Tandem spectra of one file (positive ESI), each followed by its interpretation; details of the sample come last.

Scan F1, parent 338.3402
strong (>30%): 57.0706 [C4H9+] 69.0704 [C5H9+] 71.0861 [C5H11+] 81.0703 [C6H9+] 83.0860 [C6H11+] 85.1015 [C6H13+] 95.0858 [C7H11+] 97.1015 [C7H13+] 100.0761 [C5H10NO+] 109.1013 [C8H13+] 111.1170 [C8H15+] 114.0914 [C6H12NO+] 121.1012 [C9H13+] 135.1167 [C10H15+] 149.1326 [C11H17+] 338.3413 [C22H44NO+ (precursor)]
medium (5-30%): 55.0549 [C4H7+] 67.0548 [C5H7+] 86.0604 [C4H8NO+] 93.0705 [C7H9+] 97.0651 [C6H9O+] 107.0857 [C8H11+] 111.0810 [C7H11O+] 123.1168 [C9H15+] 125.0961 [C8H13O+] 125.1327 [C9H17+] 128.1069 [C7H14NO+] 137.1323 [C10H17+] 139.1117 [C9H15O+] 142.1226 [C8H16NO+] 153.1273 [C10H17O+] 156.1381 [C9H18NO+] 163.1475 [C12H19+] 177.1636 [C13H21+] 303.3033 321.3158 [C22H41O+ loss of NH3]
Ion C22H44NO+, likely [M+H]+ of C22H43NO; structure open. Likely class: Fatty Acyls. Estimated probability 0.95. Elutes at 0.6 min.

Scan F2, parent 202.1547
strong (>30%): 86.0605 [C4H8NO+] 129.1023 [C6H13N2O+ loss of C3H7NO] 131.1178 [C6H15N2O+ loss of C3H5NO]
medium (5-30%): 103.1233 [C5H15N2+ loss of C4H5NO2] 157.0970 [C7H13N2O2+ loss of C2H7N] 202.1548 [C9H20N3O2+ (precursor)]
weak (<5%): 86.0968 [C5H12N+] 87.0638 132.1213
Ion C9H20N3O2+, likely [M+H]+ of C9H19N3O2; structure open. Estimated probability 0.75. Elutes at 2.7 min.
Structure candidates for C9H19N3O2 [M+H]+, most likely first: N-[3-(dimethylamino)propyl]-N-(ethylcarbamoyl)formamide, CCNC(=O)N(C=O)CCCN(C)C 25%; not listed 75%

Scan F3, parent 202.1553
strong (>30%): 86.0605 [C4H8NO+] 129.1022 [C6H13N2O+ loss of C3H7NO] 131.1179 [C6H15N2O+ loss of C3H5NO]
medium (5-30%): 103.1233 [C5H15N2+ loss of C4H5NO2] 157.0970 [C7H13N2O2+ loss of C2H7N] 202.1548 [C9H20N3O2+ (precursor)]
weak (<5%): 86.0969 [C5H12N+] 87.0636 128.9509 130.1058 132.1214
Ion C9H20N3O2+, likely [M+H]+ of C9H19N3O2; structure open. Estimated probability 0.75. Elutes at 1.8 min.
Structure candidates for C9H19N3O2 [M+H]+, most likely first: N-[3-(dimethylamino)propyl]-N-(ethylcarbamoyl)formamide, CCNC(=O)N(C=O)CCCN(C)C 25%; not listed 75%

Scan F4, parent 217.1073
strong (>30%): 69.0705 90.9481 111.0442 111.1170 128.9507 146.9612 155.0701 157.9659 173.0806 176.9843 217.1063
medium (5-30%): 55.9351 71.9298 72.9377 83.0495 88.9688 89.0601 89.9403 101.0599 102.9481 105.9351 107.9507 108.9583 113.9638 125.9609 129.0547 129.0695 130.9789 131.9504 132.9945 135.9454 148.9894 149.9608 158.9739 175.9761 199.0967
Tentative composition C10H17O5+. A better scan would help confirm this. Much of the strong signal is not assigned to this ion. Elutes at 1.1 min.

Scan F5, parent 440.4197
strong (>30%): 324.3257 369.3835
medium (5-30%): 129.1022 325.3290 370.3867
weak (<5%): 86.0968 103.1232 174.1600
Tentative formulas, best first: C26H54N3O2+, score 0.83. If right, neutral C26H53N3O2, [M+H]+. If C26H54N3O2+: assigned ions: 369.3835 C23H49N2O+, 324.3257 C21H42NO+, 129.1022 C6H13N2O+. Elutes at 0.0 min.

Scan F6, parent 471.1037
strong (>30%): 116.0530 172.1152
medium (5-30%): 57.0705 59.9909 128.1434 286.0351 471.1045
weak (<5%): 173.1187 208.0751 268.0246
Probably not a sample metabolite as such: aluminium adduct ion, AlC17H25O12Na+. Estimated probability 0.61. Elutes at 0.1 min.

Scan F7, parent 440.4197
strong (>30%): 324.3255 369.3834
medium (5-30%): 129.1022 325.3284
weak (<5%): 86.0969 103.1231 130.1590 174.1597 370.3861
Tentative formulas, best first: C26H54N3O2+, score 0.83. If right, neutral C26H53N3O2, [M+H]+. If C26H54N3O2+: fragment formulas: 369.3834 C23H49N2O+, 324.3255 C21H42NO+, 129.1022 C6H13N2O+. Elutes at 0.4 min.

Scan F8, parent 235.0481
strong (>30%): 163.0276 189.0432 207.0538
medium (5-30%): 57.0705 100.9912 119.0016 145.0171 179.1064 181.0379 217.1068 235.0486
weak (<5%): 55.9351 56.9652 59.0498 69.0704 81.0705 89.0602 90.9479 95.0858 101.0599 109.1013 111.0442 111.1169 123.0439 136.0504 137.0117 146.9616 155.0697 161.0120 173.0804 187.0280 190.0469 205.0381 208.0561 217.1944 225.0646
Likely metal adduct ion. Estimated probability 0.90. Elutes at 2.7 min.

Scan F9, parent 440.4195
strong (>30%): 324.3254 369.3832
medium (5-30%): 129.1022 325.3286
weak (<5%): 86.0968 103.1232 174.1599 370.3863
Tentative formulas, best first: C26H54N3O2+, score 0.83. If right, neutral C26H53N3O2, [M+H]+. If C26H54N3O2+: peaks explained: 369.3832 C23H49N2O+, 324.3254 C21H42NO+, 129.1022 C6H13N2O+. Elutes at 0.7 min.

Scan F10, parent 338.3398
strong (>30%): 57.0705 [C4H9+] 69.0704 [C5H9+] 71.0861 [C5H11+] 81.0702 [C6H9+] 83.0859 [C6H11+] 85.1016 [C6H13+] 95.0858 [C7H11+] 97.1015 [C7H13+] 109.1013 [C8H13+] 111.1170 [C8H15+] 114.0914 [C6H12NO+] 121.1012 [C9H13+] 135.1166 [C10H15+] 149.1322 [C11H17+] 338.3406 [C22H44NO+ (precursor)]
medium (5-30%): 55.0550 [C4H7+] 67.0547 [C5H7+] 86.0603 [C4H8NO+] 93.0701 [C7H9+] 97.0650 [C6H9O+] 100.0759 [C5H10NO+] 107.0854 [C8H11+] 111.0806 [C7H11O+] 123.1168 [C9H15+] 125.0959 [C8H13O+] 125.1323 [C9H17+] 128.1072 [C7H14NO+] 137.1322 [C10H17+] 139.1113 [C9H15O+] 142.1227 [C8H16NO+] 153.1268 [C10H17O+] 163.1479 [C12H19+] 177.1627 191.1792 303.3038 321.3152 [C22H41O+ loss of NH3]
Ion C22H44NO+, likely [M+H]+ of C22H43NO; structure open. Likely class: Fatty Acyls. Estimated probability 0.95. Elutes at 0.2 min.

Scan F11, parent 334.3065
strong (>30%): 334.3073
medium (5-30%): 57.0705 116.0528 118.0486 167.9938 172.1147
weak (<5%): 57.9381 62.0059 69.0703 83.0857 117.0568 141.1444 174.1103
Tentative composition C20H41NNaO+. Another ion of the same compound would help confirm this. Elutes at 0.5 min.

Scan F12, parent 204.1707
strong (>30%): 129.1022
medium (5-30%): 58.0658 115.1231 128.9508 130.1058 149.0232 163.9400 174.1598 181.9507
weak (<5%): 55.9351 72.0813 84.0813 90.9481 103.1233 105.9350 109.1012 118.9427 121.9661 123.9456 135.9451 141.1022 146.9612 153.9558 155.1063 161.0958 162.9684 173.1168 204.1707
Tentative formulas, best first: C9H22N3O2+, score 0.16. Low-mass fragments fit 174.1598 C8H20N3O+, 129.1022 C6H13N2O+, 115.1231 C6H15N2+, 58.0658 C3H8N+. Elutes at 0.9 min.

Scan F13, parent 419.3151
strong (>30%): 57.0706 [C4H9+] 71.0861 [C5H11+] 85.1016 [C6H13+] 149.0231 [C8H5O3+]
weak (<5%): 58.8972 72.0894 83.0252 88.0222 134.1602 150.0262 341.2773
Ion C26H43O4+, likely [M+H]+ of C26H42O4; structure open. Likely class: Benzene and substituted derivatives. Estimated probability 0.99. Elutes at 0.8 min.
Structure candidates for C26H42O4 [M+H]+, most likely first: Diisononyl phthalate, CC(C)CCCCCCOC(=O)c1ccccc1C(=O)OCCCCCCC(C)C 30%; Bis(3,5,5-trimethylhexyl) phthalate, CC(CCOC(=O)c1ccccc1C(=O)OCCC(C)CC(C)(C)C)CC(C)(C)C 5%; bis(2,4-dimethylheptyl) benzene-1,2-dicarboxylate, CCCC(C)CC(C)COC(=O)c1ccccc1C(=O)OCC(C)CC(C)CCC 3%; not listed 62%

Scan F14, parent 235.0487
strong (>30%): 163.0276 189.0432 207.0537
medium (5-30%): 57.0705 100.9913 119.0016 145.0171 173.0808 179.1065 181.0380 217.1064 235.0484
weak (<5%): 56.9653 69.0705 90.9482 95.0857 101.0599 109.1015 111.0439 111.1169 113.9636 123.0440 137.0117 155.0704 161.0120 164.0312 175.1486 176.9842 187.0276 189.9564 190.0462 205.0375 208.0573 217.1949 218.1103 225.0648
Likely metal adduct ion. Estimated probability 0.90. Elutes at 1.7 min.

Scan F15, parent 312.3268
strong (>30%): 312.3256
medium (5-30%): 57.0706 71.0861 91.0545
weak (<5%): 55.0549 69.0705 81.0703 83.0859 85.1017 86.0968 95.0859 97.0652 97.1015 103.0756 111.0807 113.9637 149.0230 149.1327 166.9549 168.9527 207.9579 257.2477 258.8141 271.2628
Low-mass fragments fit 111.0807 C7H11O+, 103.0756 C5H11O2+, 97.1015 C7H13+, 97.0652 C6H9O+, 95.0859 C7H11+, 91.0545 C7H7+, 86.0968 C5H12N+, 85.1017 C6H13+, 83.0859 C6H11+, 81.0703 C6H9+, 71.0861 C5H11+, 69.0705 C5H9+, 57.0706 C4H9+, 55.0549 C4H7+. Commonly read as 91.0545 (benzyl or tropylium), though other structures fit. Elutes at 1.2 min.

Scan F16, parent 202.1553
strong (>30%): 86.0605 [C4H8NO+] 129.1022 [C6H13N2O+ loss of C3H7NO] 131.1178 [C6H15N2O+ loss of C3H5NO]
medium (5-30%): 103.1232 [C5H15N2+ loss of C4H5NO2] 157.0969 [C7H13N2O2+ loss of C2H7N] 202.1547 [C9H20N3O2+ (precursor)]
weak (<5%): 84.9601 86.0968 [C5H12N+] 89.9401 128.9509 130.1054 132.1216 148.9768 178.9572
Ion C9H20N3O2+, likely [M+H]+ of C9H19N3O2; structure open. Estimated probability 0.75. Elutes at 1.3 min.
Structure candidates for C9H19N3O2 [M+H]+, most likely first: N-[3-(dimethylamino)propyl]-N-(ethylcarbamoyl)formamide, CCNC(=O)N(C=O)CCCN(C)C 25%; not listed 75%

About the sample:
Source given for the study: environmental samples
Method: carboxylic derivatization
Study: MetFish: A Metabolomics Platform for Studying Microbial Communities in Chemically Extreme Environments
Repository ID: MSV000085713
